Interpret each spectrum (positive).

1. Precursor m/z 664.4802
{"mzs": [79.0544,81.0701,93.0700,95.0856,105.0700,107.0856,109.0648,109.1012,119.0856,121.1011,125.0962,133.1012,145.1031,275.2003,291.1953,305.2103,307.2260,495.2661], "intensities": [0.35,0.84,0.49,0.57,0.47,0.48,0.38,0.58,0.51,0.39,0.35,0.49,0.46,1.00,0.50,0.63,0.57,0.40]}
Fragments with one fitting formula: 119.0856 C9H11+, 109.1012 C8H13+, 107.0856 C8H11+, 105.0700 C8H9+, 95.0856 C7H11+, 93.0700 C7H9+, 81.0701 C6H9+, 79.0544 C6H7+. Ranked ion formulas (unconfirmed): C38H66NO8+ 0.49; C35H70NO8S+ 0.11. Retention time: 343 s.

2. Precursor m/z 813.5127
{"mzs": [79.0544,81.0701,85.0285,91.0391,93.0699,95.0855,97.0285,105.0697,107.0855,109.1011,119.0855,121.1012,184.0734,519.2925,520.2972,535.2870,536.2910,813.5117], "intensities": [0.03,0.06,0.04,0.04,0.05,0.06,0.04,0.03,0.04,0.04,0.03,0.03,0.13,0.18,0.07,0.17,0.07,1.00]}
Fragments with one fitting formula: 119.0855 C9H11+, 109.1011 C8H13+, 107.0855 C8H11+, 95.0855 C7H11+, 93.0699 C7H9+, 91.0391 C3H7O3+, 85.0285 C4H5O2+, 81.0701 C6H9+. Retention time: 347 s.

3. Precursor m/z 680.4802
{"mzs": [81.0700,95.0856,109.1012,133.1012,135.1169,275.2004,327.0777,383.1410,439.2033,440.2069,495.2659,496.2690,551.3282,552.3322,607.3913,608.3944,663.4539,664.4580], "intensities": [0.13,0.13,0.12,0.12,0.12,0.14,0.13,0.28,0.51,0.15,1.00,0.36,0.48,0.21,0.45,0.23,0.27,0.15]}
Losses from the precursor: NH3 to 663.4539. Assigned ions: 663.4539 C42H64O4P+, 607.3913 C38H56O4P+, 551.3282 C34H48O4P+, 495.2659 C30H40O4P+, 439.2033 C26H32O4P+, 383.1410 C22H24O4P+. Likely Tris(2,4-di-tert-butylphenyl)phosphate, CC(C)(C)c1ccc(OP(=O)(Oc2ccc(C(C)(C)C)cc2C(C)(C)C)Oc2ccc(C(C)(C)C)cc2C(C)(C)C)c(C(C)(C)C)c1 (C42H63O4P, [M+NH4]+). Likely class: Organic phosphoric acids and derivatives. Estimated probability 0.81. Retention time: 345 s.
Chance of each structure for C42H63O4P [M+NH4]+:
- Tris(2,4-di-tert-butylphenyl)phosphate, CC(C)(C)c1ccc(OP(=O)(Oc2ccc(C(C)(C)C)cc2C(C)(C)C)Oc2ccc(C(C)(C)C)cc2C(C)(C)C)c(C(C)(C)C)c1, p=81%
- not listed, p=19%

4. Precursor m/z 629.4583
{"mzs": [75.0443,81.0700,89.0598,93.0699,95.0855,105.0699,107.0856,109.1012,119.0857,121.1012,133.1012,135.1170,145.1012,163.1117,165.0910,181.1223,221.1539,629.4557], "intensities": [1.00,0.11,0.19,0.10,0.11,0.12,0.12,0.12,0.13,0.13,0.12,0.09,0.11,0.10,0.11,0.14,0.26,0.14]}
Fragments with one fitting formula: 145.1012 C11H13+, 119.0857 C9H11+, 109.1012 C8H13+, 107.0856 C8H11+, 105.0699 C8H9+, 95.0855 C7H11+, 89.0598 C4H9O2+, 75.0443 C3H7O2+. Commonly read as 89.0598 (polyethylene glycol unit), though other structures fit. Ranked ion formulas (unconfirmed): C42H61O4+ 0.26. Retention time: 342 s.

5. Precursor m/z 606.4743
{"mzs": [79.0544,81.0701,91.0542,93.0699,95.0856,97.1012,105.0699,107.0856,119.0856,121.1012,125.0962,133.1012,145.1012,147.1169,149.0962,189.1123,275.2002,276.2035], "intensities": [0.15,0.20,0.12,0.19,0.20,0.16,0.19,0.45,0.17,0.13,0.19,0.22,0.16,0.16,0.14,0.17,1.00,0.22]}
Ranked ion formulas (unconfirmed): C36H64NO6+ 0.61. If C36H64NO6+: peaks explained: 275.2002 C18H27O2+, 107.0856 C8H11+, 81.0701 C6H9+. Retention time: 343 s.

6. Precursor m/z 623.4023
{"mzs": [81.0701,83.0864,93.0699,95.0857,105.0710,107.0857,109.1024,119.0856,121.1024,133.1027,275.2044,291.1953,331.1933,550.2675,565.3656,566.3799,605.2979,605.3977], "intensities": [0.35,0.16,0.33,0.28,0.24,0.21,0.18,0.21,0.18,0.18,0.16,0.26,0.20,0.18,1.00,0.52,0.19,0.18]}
Fragments with one fitting formula: 119.0856 C9H11+, 107.0857 C8H11+, 95.0857 C7H11+, 93.0699 C7H9+, 83.0864 C6H11+, 81.0701 C6H9+. Retention time: 341 s.

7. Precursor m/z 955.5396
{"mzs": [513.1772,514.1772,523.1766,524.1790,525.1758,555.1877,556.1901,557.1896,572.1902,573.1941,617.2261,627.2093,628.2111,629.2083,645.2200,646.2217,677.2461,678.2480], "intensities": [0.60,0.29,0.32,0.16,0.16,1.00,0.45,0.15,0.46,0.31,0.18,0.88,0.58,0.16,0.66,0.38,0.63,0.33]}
Unknown. Retention time: 340 s.

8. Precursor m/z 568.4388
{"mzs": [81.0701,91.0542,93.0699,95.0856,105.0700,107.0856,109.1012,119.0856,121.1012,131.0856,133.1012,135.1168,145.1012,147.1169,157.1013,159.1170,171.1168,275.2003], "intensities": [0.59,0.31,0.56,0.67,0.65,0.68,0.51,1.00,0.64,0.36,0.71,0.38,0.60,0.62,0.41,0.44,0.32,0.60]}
Fragments with one fitting formula: 147.1169 C11H15+, 145.1012 C11H13+, 119.0856 C9H11+, 107.0856 C8H11+, 105.0700 C8H9+, 95.0856 C7H11+, 93.0699 C7H9+, 81.0701 C6H9+. Ranked ion formulas (unconfirmed): C36H58NO4+ 0.31; C29H62NO9+ 0.11. Retention time: 342 s.

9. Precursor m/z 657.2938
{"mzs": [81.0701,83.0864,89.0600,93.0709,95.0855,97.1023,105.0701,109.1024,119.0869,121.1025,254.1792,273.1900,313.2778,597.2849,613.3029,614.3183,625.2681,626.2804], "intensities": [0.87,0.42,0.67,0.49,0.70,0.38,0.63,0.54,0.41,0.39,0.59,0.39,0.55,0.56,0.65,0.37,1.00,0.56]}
Losses from the precursor: CH4O to 625.2681, CO2 to 613.3029. Best ion formula, uncertain: C36H41N4O8+. A better scan would help confirm this. Estimated probability 0.73. Retention time: 348 s.
Chance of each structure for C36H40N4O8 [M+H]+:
- Cc1c2[nH]c(c1CCC(=O)O)C=c1[nH]c(c(CCC(=O)O)c1C)=Cc1[nH]c(c(CCC(=O)O)c1C)C=c1[nH]c(c(CCC(=O)O)c1C)=C2, p=27%
- COC(=O)Cc1c(CC(=O)OC)c2cc3nc(cc4[nH]c(cc5nc(cc1[nH]2)C(C)(C)C=5)c(CC(=O)OC)c4CC(=O)OC)C(C)(C)C=3, p=8%
- Cc1c2[nH]c(c1CCC(=O)O)C=c1[nH]c(c(CCC(=O)O)c1C)=Cc1[nH]c(c(C)c1CCC(=O)O)C=c1[nH]c(c(CCC(=O)O)c1C)=C2, p=3%
- not listed, p=62%

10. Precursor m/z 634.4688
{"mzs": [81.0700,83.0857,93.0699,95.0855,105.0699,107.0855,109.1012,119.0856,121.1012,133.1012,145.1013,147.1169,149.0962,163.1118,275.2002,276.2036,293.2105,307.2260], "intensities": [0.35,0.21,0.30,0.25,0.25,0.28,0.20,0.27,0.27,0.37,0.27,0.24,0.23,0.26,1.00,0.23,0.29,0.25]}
Main product ions: 293.2105 C18H29O3+, 275.2002 C18H27O2+, 93.0699 C7H9+, 81.0700 C6H9+. Best ion formula, uncertain: C37H64NO7+. Estimated probability 0.60. Retention time: 345 s.

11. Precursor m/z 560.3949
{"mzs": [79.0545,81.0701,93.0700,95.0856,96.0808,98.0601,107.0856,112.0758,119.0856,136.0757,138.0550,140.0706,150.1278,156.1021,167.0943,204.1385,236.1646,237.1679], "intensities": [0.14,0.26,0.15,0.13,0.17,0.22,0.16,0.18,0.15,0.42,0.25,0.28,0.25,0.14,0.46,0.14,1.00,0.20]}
Ranked ion formulas (unconfirmed): C33H54NO6+ 0.67. If C33H54NO6+: main product ions: 236.1646 C14H22NO2+, 150.1278 C10H16N+, 81.0701 C6H9+. Retention time: 346 s.

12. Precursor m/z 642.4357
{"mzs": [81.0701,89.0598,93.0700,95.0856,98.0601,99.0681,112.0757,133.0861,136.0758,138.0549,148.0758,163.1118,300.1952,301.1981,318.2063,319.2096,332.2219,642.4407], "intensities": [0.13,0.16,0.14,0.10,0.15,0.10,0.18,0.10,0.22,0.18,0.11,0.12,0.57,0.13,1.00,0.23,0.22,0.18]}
Fragments with one fitting formula: 95.0856 C7H11+, 93.0700 C7H9+, 89.0598 C4H9O2+, 81.0701 C6H9+. Commonly read as 89.0598 (polyethylene glycol unit), though other structures fit. Retention time: 341 s.

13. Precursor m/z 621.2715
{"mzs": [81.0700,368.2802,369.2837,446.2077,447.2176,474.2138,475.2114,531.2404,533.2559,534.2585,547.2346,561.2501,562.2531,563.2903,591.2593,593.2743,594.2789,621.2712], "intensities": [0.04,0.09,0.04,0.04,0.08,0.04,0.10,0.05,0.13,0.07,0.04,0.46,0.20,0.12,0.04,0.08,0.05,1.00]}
Losses from the precursor: CO to 593.2743, C2H4O2 to 561.2501, C6H10O4 to 475.2114. Fragments with one fitting formula: 81.0700 C6H9+. Retention time: 345 s.

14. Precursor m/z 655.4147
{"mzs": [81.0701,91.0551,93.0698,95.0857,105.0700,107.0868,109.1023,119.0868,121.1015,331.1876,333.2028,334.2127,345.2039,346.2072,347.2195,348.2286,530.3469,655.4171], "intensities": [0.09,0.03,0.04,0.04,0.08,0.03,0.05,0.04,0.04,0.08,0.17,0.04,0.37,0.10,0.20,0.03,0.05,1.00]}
Best ion formula, uncertain: C37H60NaO8+. This ion alone may not settle the call. Estimated probability 0.56. Retention time: 340 s.

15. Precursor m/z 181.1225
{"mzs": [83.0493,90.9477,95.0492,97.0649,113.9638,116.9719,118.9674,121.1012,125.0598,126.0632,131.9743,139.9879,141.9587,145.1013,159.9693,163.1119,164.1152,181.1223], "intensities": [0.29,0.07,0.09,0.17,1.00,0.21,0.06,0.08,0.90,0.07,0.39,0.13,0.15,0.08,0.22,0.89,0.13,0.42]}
Losses from the precursor: H2O to 163.1119, C4H8 to 125.0598. Fragments: 163.1119 C11H15O+, 125.0598 C7H9O2+. Ion C11H17O2+, likely [M+H]+ of C11H16O2; structure open. Estimated probability 0.93. Retention time: 342 s.

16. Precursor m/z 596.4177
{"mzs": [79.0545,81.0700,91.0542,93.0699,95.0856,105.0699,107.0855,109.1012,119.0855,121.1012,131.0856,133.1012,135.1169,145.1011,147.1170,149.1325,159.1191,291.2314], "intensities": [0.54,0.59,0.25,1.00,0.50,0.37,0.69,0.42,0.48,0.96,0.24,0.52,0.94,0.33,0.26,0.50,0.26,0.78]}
Fragments with one fitting formula: 149.1325 C11H17+, 135.1169 C10H15+, 119.0855 C9H11+, 107.0855 C8H11+, 95.0856 C7H11+, 93.0699 C7H9+, 81.0700 C6H9+, 79.0545 C6H7+. Ranked ion formulas (unconfirmed): C33H58NO8+ 0.39. Retention time: 345 s.

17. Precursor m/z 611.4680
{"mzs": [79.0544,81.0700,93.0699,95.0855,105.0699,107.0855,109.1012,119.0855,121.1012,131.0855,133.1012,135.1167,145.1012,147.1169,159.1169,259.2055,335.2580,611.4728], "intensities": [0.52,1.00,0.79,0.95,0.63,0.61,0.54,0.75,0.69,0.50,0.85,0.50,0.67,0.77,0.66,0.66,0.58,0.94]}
Fragments with one fitting formula: 159.1169 C12H15+, 147.1169 C11H15+, 145.1012 C11H13+, 119.0855 C9H11+, 105.0699 C8H9+, 95.0855 C7H11+, 93.0699 C7H9+, 81.0700 C6H9+. Retention time: 347 s.

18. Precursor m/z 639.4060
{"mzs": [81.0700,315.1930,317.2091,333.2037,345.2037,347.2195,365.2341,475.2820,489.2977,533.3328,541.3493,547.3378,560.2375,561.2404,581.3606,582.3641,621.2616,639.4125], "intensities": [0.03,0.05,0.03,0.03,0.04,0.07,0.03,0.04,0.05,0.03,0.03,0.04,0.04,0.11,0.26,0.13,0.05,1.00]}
Fragments with one fitting formula: 81.0700 C6H9+. Retention time: 339 s.

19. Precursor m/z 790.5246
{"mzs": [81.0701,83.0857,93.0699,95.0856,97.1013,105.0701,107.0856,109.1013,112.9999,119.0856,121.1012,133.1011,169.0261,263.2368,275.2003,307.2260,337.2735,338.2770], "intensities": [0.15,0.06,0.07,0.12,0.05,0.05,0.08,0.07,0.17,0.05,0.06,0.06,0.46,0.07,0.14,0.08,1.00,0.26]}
Fragments with one fitting formula: 109.1013 C8H13+, 107.0856 C8H11+, 105.0701 C8H9+, 97.1013 C7H13+, 95.0856 C7H11+, 93.0699 C7H9+, 83.0857 C6H11+, 81.0701 C6H9+. Retention time: 347 s.

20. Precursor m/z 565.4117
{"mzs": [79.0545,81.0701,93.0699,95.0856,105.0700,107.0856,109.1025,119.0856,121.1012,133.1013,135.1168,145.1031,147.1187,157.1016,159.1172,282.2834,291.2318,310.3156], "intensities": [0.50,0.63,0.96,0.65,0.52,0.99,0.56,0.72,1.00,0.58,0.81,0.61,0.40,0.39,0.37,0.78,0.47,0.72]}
Best ion formula, uncertain: C33H57O7+. A better scan would help confirm this. Estimated probability 0.62. Retention time: 347 s.

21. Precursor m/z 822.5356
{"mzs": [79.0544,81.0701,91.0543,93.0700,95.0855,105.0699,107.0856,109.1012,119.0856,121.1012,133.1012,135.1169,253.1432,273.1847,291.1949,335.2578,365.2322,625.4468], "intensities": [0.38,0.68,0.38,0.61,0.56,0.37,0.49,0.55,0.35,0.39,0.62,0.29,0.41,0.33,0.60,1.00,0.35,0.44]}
Fragment formulas: 335.2578 C21H35O3+, 81.0701 C6H9+. Best ion formula, uncertain: C45H76NO12+. Estimated probability 0.78. Retention time: 343 s.

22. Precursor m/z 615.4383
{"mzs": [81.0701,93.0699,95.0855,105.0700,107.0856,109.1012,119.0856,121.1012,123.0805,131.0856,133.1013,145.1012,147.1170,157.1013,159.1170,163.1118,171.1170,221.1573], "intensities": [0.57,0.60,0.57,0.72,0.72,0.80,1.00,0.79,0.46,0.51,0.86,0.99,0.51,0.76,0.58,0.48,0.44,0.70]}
Fragment formulas: 157.1013 C12H13+, 145.1012 C11H13+, 119.0856 C9H11+, 109.1012 C8H13+, 107.0856 C8H11+, 105.0700 C8H9+. Best ion formula, uncertain: C41H59O4+. Estimated probability 0.64. Retention time: 342 s.

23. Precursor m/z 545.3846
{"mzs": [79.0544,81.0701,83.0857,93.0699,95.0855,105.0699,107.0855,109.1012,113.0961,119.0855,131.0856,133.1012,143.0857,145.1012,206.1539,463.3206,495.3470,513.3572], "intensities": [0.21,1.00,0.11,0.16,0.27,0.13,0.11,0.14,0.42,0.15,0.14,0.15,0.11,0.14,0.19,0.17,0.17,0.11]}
Losses from the precursor: CH4O to 513.3572. Best ion formula, uncertain: C31H54NaO6+. This ion alone may not settle the call. Estimated probability 0.61. Retention time: 339 s.

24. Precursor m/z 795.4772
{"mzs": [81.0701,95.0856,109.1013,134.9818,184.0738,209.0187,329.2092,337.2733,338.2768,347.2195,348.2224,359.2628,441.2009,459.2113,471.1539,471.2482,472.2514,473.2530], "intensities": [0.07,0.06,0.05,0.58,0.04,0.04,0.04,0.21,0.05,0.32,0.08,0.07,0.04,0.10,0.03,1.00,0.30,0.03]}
Fragments with one fitting formula: 95.0856 C7H11+, 81.0701 C6H9+. Retention time: 347 s.

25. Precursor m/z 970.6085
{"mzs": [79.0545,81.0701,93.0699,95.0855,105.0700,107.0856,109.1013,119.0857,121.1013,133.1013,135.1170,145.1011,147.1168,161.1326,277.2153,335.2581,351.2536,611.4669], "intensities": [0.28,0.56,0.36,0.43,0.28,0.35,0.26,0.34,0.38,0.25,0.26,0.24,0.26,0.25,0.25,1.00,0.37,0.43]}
Fragments with one fitting formula: 119.0857 C9H11+, 109.1013 C8H13+, 107.0856 C8H11+, 105.0700 C8H9+, 95.0855 C7H11+, 93.0699 C7H9+, 81.0701 C6H9+, 79.0545 C6H7+. Retention time: 344 s.

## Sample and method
Sample origin: Zea mays with Bacillus subtilis
Mass spectrometer: Q-Exactive
Preparation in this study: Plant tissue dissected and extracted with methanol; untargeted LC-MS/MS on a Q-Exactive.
Material: corn plant tissue
Extract: methanol
Treatment: Bacillus subtilis inoculation
Title: Corn-Bacillus Interaction V
MassIVE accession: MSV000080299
